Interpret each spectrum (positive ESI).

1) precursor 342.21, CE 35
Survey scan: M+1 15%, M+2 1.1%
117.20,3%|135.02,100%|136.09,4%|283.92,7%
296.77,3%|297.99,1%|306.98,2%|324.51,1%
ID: Best ion formula, uncertain: C14H32NO8+. This spectrum alone may not be enough to confirm it. tR 993 s.

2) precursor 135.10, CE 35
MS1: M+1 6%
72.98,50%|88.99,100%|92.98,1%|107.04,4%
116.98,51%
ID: Best ion formula, uncertain: C6H15O3+. This spectrum alone may not be enough to confirm it. tR 992 s.

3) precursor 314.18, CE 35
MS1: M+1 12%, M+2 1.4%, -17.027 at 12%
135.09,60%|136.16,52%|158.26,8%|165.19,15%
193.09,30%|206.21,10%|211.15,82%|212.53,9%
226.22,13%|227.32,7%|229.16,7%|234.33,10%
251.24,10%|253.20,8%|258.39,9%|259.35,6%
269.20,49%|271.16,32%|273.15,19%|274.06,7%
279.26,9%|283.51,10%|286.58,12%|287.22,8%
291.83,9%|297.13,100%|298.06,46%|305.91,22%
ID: Best ion formula, uncertain: C12H28NO8+. This spectrum alone may not be enough to confirm it. tR 993 s.

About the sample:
Listed for the study as a whole: Medicago truncatula, blank sample
MS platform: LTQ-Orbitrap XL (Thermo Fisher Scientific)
Sample metadata: tissue: shoot; organism: Medicago truncatula; treatment: Unlabeled; cultivar: Jemalong A17
Study: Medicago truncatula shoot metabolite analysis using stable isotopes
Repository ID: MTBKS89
